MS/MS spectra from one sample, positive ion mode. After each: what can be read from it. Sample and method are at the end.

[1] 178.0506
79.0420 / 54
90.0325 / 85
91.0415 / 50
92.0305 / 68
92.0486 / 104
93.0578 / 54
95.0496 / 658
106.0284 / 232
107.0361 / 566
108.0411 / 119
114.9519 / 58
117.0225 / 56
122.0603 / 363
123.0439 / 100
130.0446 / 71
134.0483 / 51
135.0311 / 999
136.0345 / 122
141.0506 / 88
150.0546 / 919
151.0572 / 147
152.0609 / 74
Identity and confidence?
Ion C9H8NO3+, likely [M+H]+ of C9H7NO3; structure open. RT 2.7 min.
Structure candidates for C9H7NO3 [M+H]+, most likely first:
- 5-Methoxyisatin, COc1ccc2c(c1)C(=O)C(=O)N2 (0.07)
- 6-methoxy-1,3-benzoxazole-2-carbaldehyde, COc1ccc2nc(C=O)oc2c1 (0.06)
- other (0.87)
Peak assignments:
- 92.0486 C6H6N+ (C3H2O3 lost)
- 95.0496 C6H7O+ (C3HNO2 lost)
- 106.0284 C6H4NO+ (C3H4O2 lost)
- 122.0603 C7H8NO+ (C2O2 lost)
- 123.0439 C7H7O2+ (C2HNO lost)
- 150.0546 C8H8NO2+ (CO lost)

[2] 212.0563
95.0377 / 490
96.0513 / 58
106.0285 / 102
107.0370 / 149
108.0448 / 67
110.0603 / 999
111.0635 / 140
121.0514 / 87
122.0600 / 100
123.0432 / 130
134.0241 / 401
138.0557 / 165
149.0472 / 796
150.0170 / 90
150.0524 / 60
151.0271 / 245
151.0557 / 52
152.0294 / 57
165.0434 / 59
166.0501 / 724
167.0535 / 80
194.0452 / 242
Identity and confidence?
[M+H]+ of C9H9NO5; best candidate, uncertain: DIMBOA, COc1ccc2c(c1)OC(O)C(=O)N2O. This scan alone may not settle the call. RT 2.8 min.
Structure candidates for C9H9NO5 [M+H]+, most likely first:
- DIMBOA, COc1ccc2c(c1)OC(O)C(=O)N2O (0.61)
- N-hydroxy-N-(2-hydroxy-4-methoxyphenyl)-2-oxoacetamide, COc1ccc(N(O)C(=O)C=O)c(O)c1 (0.05)
- 4,5-dimethoxy-2-nitrobenzaldehyde, COc1cc(C=O)c([N+](=O)[O-])cc1OC (0.03)
- other (0.31)
Peak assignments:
- 106.0285 C6H4NO+
- 108.0448 C6H6NO+
- 110.0603 C6H8NO+
- 122.0600 C7H8NO+ (C2H2O4 lost)
- 123.0432 C7H7O2+ (C2H3NO3 lost)
- 134.0241 C7H4NO2+ (C2H6O3 lost)
- 138.0557 C7H8NO2+ (C2H2O3 lost)
- 166.0501 C8H8NO3+ (CH2O2 lost)
- 194.0452 C9H8NO4+ (H2O lost)

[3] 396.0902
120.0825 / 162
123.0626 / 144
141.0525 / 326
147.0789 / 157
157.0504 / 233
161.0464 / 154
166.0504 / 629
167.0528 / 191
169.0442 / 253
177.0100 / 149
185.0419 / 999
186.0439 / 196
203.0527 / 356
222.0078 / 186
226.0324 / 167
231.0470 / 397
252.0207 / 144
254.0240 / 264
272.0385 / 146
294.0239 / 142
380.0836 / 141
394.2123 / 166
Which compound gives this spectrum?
[M+Na]+ of C15H19NO10; a weak lead is DIMBOA + O-Hex, COc1ccc2c(c1)OC(OC1OC(CO)C(O)C(O)C1O)C(=O)N2O or something close to it. RT 2.8 min.
Structure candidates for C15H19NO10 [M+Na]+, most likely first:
- DIMBOA + O-Hex, COc1ccc2c(c1)OC(OC1OC(CO)C(O)C(O)C1O)C(=O)N2O (0.56)
- other (0.44)
Peak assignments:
- 141.0525 C5H10NaO3+
- 147.0789 C8H12NaO+
- 157.0504 C7H9O4+
- 166.0504 C8H8NO3+
- 185.0419 C6H10NaO5+
- 203.0527 C6H12NaO6+
- 226.0324 C7H9NNaO6+
- 231.0470 C7H12NaO7+

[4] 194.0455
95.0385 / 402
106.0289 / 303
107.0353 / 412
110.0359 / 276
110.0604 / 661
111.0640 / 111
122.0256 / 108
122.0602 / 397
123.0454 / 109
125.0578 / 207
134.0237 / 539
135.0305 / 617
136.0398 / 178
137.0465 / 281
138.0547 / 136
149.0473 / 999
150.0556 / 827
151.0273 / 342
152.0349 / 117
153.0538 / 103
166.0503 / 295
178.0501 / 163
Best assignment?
Tentative composition C9H8NO4+. RT 2.8 min.
Structure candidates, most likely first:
- DIMBOA, COc1ccc2c(c1)OC(O)C(=O)N2O as [M+H-H2O]+ (0.30)
- COc1ccc2c(c1)oc(=O)c[n+]2[O-] as [M+H]+ (in silico) (0.03)
- other (0.67)
Peak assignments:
- 106.0289 C6H4NO+ (C3H4O3 lost)
- 110.0604 C6H8NO+ (C3O3 lost)
- 122.0602 C7H8NO+ (C2O3 lost)
- 123.0454 C7H7O2+ (C2HNO2 lost)
- 134.0237 C7H4NO2+ (C2H4O2 lost)
- 136.0398 C7H6NO2+ (C2H2O2 lost)
- 138.0547 C7H8NO2+ (C2O2 lost)
- 150.0556 C8H8NO2+ (CO2 lost)
- 152.0349 C7H6NO3+ (C2H2O lost)
- 166.0503 C8H8NO3+ (CO lost)

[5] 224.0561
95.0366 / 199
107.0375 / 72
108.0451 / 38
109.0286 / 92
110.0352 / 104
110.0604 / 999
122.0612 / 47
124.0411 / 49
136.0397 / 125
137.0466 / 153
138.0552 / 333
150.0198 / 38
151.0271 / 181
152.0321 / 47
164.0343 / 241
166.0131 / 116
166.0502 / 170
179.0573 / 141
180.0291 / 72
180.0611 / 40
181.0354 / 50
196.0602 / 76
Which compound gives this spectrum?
Composition C10H10NO5+; not identified further. This scan alone may not settle the call. RT 2.8 min.
Peak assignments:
- 109.0286 C6H5O2+
- 110.0604 C6H8NO+
- 122.0612 C7H8NO+
- 136.0397 C7H6NO2+ (C3H4O3 lost)
- 138.0552 C7H8NO2+ (C3H2O3 lost)
- 164.0343 C8H6NO3+ (C2H4O2 lost)
- 166.0131 C7H4NO4+ (C3H6O lost)
- 166.0502 C8H8NO3+ (C2H2O2 lost)
- 180.0291 C8H6NO4+ (C2H4O lost)
- 196.0602 C9H10NO4+ (CO lost)

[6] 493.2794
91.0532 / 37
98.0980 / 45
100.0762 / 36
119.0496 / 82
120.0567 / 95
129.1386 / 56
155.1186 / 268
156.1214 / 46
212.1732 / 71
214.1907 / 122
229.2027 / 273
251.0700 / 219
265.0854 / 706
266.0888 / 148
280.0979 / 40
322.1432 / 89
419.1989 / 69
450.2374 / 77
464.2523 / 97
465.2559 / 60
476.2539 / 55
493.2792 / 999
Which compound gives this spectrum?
[M+H]+ of C28H36N4O4; a weak lead is O=C1C2c3cc(ccc3OC2c2ccc(O)cc2)C2CC(O)=NCCCN1CCCCNCCCN2 or something close to it. RT 2.9 min.
Structure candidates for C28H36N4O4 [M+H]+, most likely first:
- O=C1C2c3cc(ccc3OC2c2ccc(O)cc2)C2CC(O)=NCCCN1CCCCNCCCN2 (0.35)
- O=C1CC2NCCCNCCCCN(CCCN1)C(=O)C=Cc1ccc(O)c(c1)Oc1ccc2cc1 (0.12)
- O=C1CC2NCCCNCCCCN(CCCN1)C(=O)C1c3c(cccc32)OC1c1ccc(O)cc1 (0.11)
- O=C1CC2NCCCCNCCCN(CCCN1)C(=O)C1c3cc2ccc3OC1c1ccc(O)cc1 (0.06)
- other (0.36)
Peak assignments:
- 91.0532 C7H7+
- 100.0762 C5H10NO+
- 119.0496 C8H7O+
- 120.0567 C6H6N3+
- 129.1386 C7H17N2+
- 155.1186 C8H15N2O+
- 214.1907 C11H24N3O+
- 229.2027 C11H25N4O+
- 251.0700 C16H11O3+
- 265.0854 C17H13O3+
- 280.0979 C17H14NO3+
- 322.1432 C20H20NO3+
- 419.1989 C25H27N2O4+ (C3H10N2 lost)
- 450.2374 C26H32N3O4+ (C2H5N lost)
- 464.2523 C27H34N3O4+ (CH3N lost)
- 476.2539 C28H34N3O4+ (NH3 lost)
- 493.2792 precursor

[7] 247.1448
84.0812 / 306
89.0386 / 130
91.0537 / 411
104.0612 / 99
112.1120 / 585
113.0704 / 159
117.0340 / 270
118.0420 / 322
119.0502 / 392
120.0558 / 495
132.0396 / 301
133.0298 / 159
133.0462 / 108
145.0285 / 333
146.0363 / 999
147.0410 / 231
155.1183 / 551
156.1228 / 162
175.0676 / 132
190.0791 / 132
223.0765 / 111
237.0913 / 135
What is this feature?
Tentative formulas, best first: C14H19N2O2+, score 0.50. Assuming C14H19N2O2+: main product ions: 155.1183 C8H15N2O+, 145.0285 C9H5O2+, 133.0298 C8H5O2+, 119.0502 C8H7O+, 117.0340 C8H5O+, 113.0704 C5H9N2O+, 112.1120 C7H14N+, 91.0537 C7H7+, 89.0386 C7H5+, 84.0812 C5H10N+. RT 3.0 min.

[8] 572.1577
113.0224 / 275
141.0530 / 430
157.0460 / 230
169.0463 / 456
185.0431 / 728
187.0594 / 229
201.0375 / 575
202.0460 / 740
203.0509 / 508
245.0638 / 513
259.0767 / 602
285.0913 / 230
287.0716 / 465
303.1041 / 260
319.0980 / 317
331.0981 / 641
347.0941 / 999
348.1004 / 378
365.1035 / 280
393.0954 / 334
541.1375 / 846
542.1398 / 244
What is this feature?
Tentative composition C22H31NNaO15+. RT 3.0 min.
Peak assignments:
- 141.0530 C5H10NaO3+
- 157.0460 C5H10NaO4+
- 169.0463 C6H10NaO4+
- 185.0431 C6H10NaO5+
- 201.0375 C6H10NaO6+
- 245.0638 C8H14NaO7+
- 259.0767 C18H11O2+
- 287.0716 C19H11O3+
- 331.0981 C12H20NaO9+
- 347.0941 C12H20NaO10+

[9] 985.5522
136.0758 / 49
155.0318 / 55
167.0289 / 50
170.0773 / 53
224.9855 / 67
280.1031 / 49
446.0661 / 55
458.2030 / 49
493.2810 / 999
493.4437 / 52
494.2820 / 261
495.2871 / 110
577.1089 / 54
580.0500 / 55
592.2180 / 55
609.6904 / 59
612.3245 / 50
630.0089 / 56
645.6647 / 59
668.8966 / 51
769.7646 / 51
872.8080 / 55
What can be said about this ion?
Ion C56H73N8O8+, likely [2M+H]+ of C28H36N4O4; structure open. Another ion of the same compound would help confirm this. RT 3.1 min.
Peak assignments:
- 136.0758 C8H10NO+
- 170.0773 C3H12N3O5+
- 577.1089 C29H17N6O8+

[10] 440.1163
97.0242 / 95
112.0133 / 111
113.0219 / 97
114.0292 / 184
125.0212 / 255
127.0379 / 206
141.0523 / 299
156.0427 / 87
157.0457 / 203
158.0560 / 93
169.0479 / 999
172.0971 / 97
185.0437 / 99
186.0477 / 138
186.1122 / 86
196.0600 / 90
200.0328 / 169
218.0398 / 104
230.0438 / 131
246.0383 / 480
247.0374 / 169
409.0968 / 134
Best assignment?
Ion C17H23NNaO11+, likely [M+Na]+ of C17H23NO11; structure open. This scan alone may not settle the call. RT 3.2 min.
Structure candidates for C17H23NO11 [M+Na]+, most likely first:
- HDM2BOA-glucoside, COc1ccc2c(c1OC)OC(OC1OC(CO)C(O)C(O)C1O)C(=O)N2OC (0.28)
- other (0.72)
Peak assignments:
- 113.0219 C3H6NaO3+
- 125.0212 C4H6NaO3+
- 141.0523 C5H10NaO3+
- 156.0427 C8H7NNaO+
- 169.0479 C6H10NaO4+
- 172.0971 C8H14NO3+
- 186.1122 C9H16NO3+
- 196.0600 C9H10NO4+
- 200.0328 C9H7NNaO3+
- 246.0383 C10H9NNaO5+

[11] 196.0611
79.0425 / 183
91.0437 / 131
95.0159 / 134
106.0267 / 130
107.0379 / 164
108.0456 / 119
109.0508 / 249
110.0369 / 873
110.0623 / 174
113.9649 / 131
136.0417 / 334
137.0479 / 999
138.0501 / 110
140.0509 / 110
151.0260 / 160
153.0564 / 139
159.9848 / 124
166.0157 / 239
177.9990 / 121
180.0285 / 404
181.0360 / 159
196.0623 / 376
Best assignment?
Tentative composition C9H10NO4+. RT 3.3 min.
Structure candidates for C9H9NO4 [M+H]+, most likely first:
- 5,6-dimethoxy-3H-1,3-benzoxazol-2-one, COc1cc2[nH]c(=O)oc2cc1OC (0.22)
- 2-Hydroxy-6,7-dimethoxybenzoxazole, COc1ccc2[nH]c(=O)oc2c1OC (0.06)
- 4,5-dimethoxy-3H-1,3-benzoxazol-2-one, COc1ccc2oc(=O)[nH]c2c1OC (0.03)
- other (0.69)
Peak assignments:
- 108.0456 C6H6NO+ (C3H4O3 lost)
- 180.0285 C8H6NO4+ (CH4 lost)
- 196.0623 precursor

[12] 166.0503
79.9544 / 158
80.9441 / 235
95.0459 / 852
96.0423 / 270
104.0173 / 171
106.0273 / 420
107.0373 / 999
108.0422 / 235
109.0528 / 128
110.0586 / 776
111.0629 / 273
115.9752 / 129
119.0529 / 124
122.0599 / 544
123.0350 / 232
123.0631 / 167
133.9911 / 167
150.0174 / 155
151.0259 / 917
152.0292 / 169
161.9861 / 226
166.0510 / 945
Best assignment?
[M+H]+ of C8H7NO3; best candidate, uncertain: Coixol, COc1ccc2nc(O)oc2c1. RT 3.3 min.

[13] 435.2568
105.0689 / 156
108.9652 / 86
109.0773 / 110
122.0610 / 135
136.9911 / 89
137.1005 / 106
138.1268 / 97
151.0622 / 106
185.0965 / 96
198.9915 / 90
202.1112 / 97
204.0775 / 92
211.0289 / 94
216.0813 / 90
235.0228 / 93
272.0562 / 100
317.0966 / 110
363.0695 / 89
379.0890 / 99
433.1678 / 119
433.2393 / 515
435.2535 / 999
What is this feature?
Fragments with one fitting formula: 122.0610 C7H8NO+, 109.0773 C6H9N2+. RT 3.5 min.

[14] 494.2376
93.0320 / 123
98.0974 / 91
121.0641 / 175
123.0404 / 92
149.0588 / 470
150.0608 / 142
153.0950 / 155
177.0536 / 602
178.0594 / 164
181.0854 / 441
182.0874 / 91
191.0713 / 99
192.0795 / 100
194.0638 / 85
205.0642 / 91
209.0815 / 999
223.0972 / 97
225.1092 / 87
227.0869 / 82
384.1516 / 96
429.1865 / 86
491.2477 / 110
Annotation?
Tentative composition C25H36NO9+. RT 3.7 min.
Peak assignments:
- 121.0641 C8H9O+
- 149.0588 C9H9O2+
- 177.0536 C10H9O3+
- 181.0854 C10H13O3+
- 191.0713 C11H11O3+
- 192.0795 C14H10N+
- 205.0642 C15H9O+
- 209.0815 C11H13O4+
- 223.0972 C12H15O4+
- 227.0869 C18H11+

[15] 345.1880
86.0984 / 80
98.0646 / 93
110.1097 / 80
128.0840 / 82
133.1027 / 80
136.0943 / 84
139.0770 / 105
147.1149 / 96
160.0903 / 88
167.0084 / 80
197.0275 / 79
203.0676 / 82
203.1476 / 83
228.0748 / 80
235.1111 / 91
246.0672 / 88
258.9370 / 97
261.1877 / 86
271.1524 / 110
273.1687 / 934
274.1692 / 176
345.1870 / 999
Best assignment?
Fragments with one fitting formula: 133.1027 C10H13+. RT 3.8 min.

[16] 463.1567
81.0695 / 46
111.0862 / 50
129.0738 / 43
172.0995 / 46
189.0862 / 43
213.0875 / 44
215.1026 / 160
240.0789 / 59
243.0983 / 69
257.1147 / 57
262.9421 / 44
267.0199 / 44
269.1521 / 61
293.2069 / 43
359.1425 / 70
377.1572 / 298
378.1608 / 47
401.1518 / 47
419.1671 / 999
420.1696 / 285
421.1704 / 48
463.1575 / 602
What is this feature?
Tentative composition C21H28NaO10+. RT 4.2 min.
Peak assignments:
- 81.0695 C6H9+
- 213.0875 C12H14NaO2+
- 243.0983 C13H16NaO3+
- 257.1147 C14H18NaO3+
- 377.1572 C18H26NaO7+ (C3H2O3 lost)
- 419.1671 C20H28NaO8+ (CO2 lost)
- 463.1575 precursor

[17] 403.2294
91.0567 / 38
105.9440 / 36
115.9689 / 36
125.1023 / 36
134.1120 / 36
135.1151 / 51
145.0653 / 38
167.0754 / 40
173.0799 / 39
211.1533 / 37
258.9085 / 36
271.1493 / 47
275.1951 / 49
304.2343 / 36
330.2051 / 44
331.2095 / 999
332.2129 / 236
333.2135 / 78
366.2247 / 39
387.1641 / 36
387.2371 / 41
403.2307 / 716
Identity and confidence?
Tentative composition C18H36NaO8+. This scan alone may not settle the call. RT 4.2 min.

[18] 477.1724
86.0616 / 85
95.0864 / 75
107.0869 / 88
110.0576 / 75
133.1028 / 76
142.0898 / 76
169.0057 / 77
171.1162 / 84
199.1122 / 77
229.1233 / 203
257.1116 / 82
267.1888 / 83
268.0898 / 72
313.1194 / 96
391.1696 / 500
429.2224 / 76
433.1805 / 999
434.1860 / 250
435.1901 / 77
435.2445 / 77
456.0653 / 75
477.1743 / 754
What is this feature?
Tentative composition C22H30NaO10+. RT 4.4 min.
Peak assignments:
- 95.0864 C7H11+
- 107.0869 C8H11+
- 171.1162 C13H15+
- 199.1122 C14H15O+
- 229.1233 C15H17O2+
- 433.1805 C21H30NaO8+ (CO2 lost)
- 477.1743 precursor

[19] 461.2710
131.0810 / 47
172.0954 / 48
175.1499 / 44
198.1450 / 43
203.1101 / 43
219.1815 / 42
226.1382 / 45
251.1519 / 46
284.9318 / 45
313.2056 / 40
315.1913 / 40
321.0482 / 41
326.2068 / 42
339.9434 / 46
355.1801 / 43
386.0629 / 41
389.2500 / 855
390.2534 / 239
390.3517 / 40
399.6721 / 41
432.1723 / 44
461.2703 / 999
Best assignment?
Ion C21H42NaO9+, likely [M+Na]+ of C21H42O9; structure open. This scan alone may not settle the call. RT 4.5 min.
Structure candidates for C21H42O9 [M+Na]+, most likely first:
- CC(O)COC(C)COC(C)COC(C)COC(C)COC(C)COCCC(=O)O (0.17)
- CC(O)COC(C)COC(C)COC(C)COC(C)COC(C)COC(C)C(=O)O (in silico) (0.08)
- other (0.75)
Peak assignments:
- 389.2500 C18H38NaO7+ (C3H4O2 lost)
- 461.2703 precursor

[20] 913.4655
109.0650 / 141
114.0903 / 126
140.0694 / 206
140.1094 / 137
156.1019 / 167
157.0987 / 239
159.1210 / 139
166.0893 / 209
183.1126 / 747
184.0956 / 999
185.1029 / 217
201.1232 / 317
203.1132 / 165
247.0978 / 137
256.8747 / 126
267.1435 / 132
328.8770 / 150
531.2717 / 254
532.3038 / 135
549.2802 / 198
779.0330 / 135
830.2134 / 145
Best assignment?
Tentative composition C48H69N2O15+. RT 4.8 min.
Peak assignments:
- 109.0650 C7H9O+
- 114.0903 C6H12NO+
- 156.1019 C8H14NO2+
- 157.0987 C7H13N2O2+
- 183.1126 C9H15N2O2+
- 184.0956 C9H14NO3+
- 201.1232 C9H17N2O3+
- 247.0978 C14H15O4+
- 267.1435 C11H23O7+

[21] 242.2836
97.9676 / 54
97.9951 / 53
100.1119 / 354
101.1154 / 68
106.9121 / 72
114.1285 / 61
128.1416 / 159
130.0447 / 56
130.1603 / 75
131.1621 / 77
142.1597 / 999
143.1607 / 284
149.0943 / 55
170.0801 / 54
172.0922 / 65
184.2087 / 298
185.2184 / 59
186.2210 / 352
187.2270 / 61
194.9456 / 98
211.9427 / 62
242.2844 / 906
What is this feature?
Composition C16H36N+; not identified further. Class: Organonitrogen compounds. This scan alone may not settle the call. RT 4.8 min.
Peak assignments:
- 100.1119 C6H14N+
- 114.1285 C7H16N+
- 130.1603 C8H20N+
- 142.1597 C9H20N+
- 186.2210 C12H28N+ (C4H8 lost)
- 242.2844 precursor

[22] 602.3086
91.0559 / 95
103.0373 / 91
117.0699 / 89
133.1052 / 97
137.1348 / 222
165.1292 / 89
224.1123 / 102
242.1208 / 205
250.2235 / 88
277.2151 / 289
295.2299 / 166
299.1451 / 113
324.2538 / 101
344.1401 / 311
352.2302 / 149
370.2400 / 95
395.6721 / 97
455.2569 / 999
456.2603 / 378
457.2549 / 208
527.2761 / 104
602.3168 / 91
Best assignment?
Precursor loses C2H5NO2 to 527.2761. Fragments with one fitting formula: 117.0699 C9H9+. RT 5.0 min.

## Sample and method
Species: Bacillus pumilus with Zea mays
Mass spectrometer: maXis
Preparation in this study: Rhizosphere extracted with 80% methanol; maXis QTOF, C18 column, positive mode, 5 µL injection.
Study design: Bacillus subtilis and Bacillus pumilus were inoculated with maize seed coat in soil and agar, and the rhizosphere was extracted with 80% methanol. The design compares inoculated samples with an LB-only control and soil-and-agar background.
Treatment: Bacillus pumilus inoculation
Material: maize rhizosphere
Method: C18 column, positive mode, maXis
Extract: 80% methanol
Dataset: 2015 10 05 BacilliInteractions
Repository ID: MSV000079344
